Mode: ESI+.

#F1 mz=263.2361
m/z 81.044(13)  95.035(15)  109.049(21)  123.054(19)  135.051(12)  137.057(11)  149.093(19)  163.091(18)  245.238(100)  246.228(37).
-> The ion is C18H31O+. This scan alone may not settle the call. Much of the strong signal is not assigned to this ion. Elutes at 1340 s.

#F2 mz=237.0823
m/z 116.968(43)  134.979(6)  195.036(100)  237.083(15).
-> Reads as calcium adduct ion (CaC8H21O3S+). Elutes at 1332 s.

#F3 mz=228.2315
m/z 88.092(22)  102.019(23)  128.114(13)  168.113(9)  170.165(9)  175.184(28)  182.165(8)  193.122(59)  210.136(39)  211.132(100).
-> Best ion formula, uncertain: C14H30NO+. This scan alone may not settle the call. Much of the strong signal is not assigned to this ion. Elutes at 1331 s.

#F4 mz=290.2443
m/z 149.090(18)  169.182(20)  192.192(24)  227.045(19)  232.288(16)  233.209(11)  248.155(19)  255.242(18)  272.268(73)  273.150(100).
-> The ion is C17H33NNaO+. Another ion of the same compound would help confirm this. Elutes at 1340 s.

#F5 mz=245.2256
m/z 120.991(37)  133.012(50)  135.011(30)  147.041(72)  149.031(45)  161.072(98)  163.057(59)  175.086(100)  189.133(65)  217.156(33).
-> The ion is C18H29+. This scan alone may not settle the call. Much of the strong signal is not assigned to this ion. Elutes at 1358 s.

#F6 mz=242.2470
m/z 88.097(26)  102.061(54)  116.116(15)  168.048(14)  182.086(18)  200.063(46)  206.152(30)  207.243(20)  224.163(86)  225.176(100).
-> Best ion formula, uncertain: C15H32NO+. Much of the strong signal is not assigned to this ion. Elutes at 1335 s.

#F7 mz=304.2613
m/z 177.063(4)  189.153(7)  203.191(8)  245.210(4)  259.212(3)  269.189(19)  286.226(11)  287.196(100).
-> Best ion formula, uncertain: C20H34NO+. This scan alone may not settle the call. Much of the strong signal is not assigned to this ion. Elutes at 1337 s.

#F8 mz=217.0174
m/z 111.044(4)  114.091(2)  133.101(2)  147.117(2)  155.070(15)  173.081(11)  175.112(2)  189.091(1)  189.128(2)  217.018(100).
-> Fragments with one fitting formula: 111.044 C6H7O2+. Elutes at 1361 s.

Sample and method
Species: Homo sapiens
Acquired on: LTQ Orbitrap Velos
Time: 24 hours
Treatment: mock infection
Material: Calu-3 2B4 cells
Method: lipidomics, positive mode
Study: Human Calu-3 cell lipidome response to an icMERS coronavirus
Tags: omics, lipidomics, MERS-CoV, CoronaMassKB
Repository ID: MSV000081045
